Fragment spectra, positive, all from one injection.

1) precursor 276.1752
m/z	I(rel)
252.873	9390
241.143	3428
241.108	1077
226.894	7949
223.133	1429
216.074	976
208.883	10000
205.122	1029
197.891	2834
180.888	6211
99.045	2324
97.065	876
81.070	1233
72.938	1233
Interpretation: Fragments with one fitting formula: 81.070 C6H9+. tR 2.8 min.

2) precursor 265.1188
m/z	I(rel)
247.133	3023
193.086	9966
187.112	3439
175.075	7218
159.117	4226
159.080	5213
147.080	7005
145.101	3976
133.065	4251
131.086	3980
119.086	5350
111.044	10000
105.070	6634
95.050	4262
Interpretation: The ion is C13H17N2O4+. A better scan would help confirm this. tR 2.7 min.
Fragment ions: 193.086: C11H13O3+ (C2H4N2O lost) | 175.075: C11H11O2+ (C2H6N2O2 lost) | 159.117: C12H15+ | 159.080: C11H11O+ | 147.080: C10H11O+ | 145.101: C11H13+ | 133.065: C9H9O+ | 131.086: C10H11+ | 119.086: C9H11+ | 111.044: C6H7O2+ | 105.070: C8H9+ | 95.050: C6H7O+

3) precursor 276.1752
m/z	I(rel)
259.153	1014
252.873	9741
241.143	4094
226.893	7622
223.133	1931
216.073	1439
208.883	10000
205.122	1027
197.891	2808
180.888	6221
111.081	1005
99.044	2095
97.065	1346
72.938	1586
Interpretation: Unassigned. tR 2.7 min.

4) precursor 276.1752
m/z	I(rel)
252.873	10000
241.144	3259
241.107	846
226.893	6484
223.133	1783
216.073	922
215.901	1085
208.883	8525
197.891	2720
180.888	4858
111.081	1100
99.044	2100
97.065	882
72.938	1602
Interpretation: Fragments with one fitting formula: 97.065 C6H9O+. tR 2.8 min.

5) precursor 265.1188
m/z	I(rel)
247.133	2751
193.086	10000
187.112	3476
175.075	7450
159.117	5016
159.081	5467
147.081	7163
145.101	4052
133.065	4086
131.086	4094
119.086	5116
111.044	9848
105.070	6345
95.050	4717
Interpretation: The ion is C13H17N2O4+. A better scan would help confirm this. tR 2.7 min.
Fragment ions: 193.086: C11H13O3+ (C2H4N2O lost) | 175.075: C11H11O2+ (C2H6N2O2 lost) | 159.117: C12H15+ | 159.081: C11H11O+ | 147.081: C10H11O+ | 145.101: C11H13+ | 133.065: C9H9O+ | 131.086: C10H11+ | 119.086: C9H11+ | 111.044: C6H7O2+ | 105.070: C8H9+ | 95.050: C6H7O+

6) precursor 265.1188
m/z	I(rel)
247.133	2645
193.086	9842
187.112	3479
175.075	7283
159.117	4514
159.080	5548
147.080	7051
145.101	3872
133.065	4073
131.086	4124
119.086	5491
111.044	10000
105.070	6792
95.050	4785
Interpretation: The ion is C13H17N2O4+. A better scan would help confirm this. tR 2.8 min.
Fragment ions: 193.086: C11H13O3+ (C2H4N2O lost) | 175.075: C11H11O2+ (C2H6N2O2 lost) | 159.117: C12H15+ | 159.080: C11H11O+ | 147.080: C10H11O+ | 145.101: C11H13+ | 133.065: C9H9O+ | 131.086: C10H11+ | 119.086: C9H11+ | 111.044: C6H7O2+ | 105.070: C8H9+ | 95.050: C6H7O+

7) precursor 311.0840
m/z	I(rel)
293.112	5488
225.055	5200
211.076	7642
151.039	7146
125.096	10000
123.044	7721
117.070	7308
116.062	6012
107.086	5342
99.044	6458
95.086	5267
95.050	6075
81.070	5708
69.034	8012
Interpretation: Reads as calcium adduct ion (CaC16H17NO3+). A better scan would help confirm this. tR 2.7 min.

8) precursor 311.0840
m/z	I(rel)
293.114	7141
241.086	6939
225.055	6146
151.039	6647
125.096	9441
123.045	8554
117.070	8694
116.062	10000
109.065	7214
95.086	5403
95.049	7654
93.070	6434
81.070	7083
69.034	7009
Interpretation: Reads as calcium adduct ion (CaC16H17NO3+). A better scan would help confirm this. tR 2.8 min.

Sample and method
Source given for the study: chemicals
Mass spectrometer: Q Exactive Plus
Preparation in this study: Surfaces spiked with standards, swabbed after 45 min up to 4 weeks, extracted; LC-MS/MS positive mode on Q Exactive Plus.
Run details: material: hydroxybupropion; setting: Metal surface; time: 2880 min; dose: 0.0001 uM
Dataset: Swabbing Project Massive Documents data
Tags: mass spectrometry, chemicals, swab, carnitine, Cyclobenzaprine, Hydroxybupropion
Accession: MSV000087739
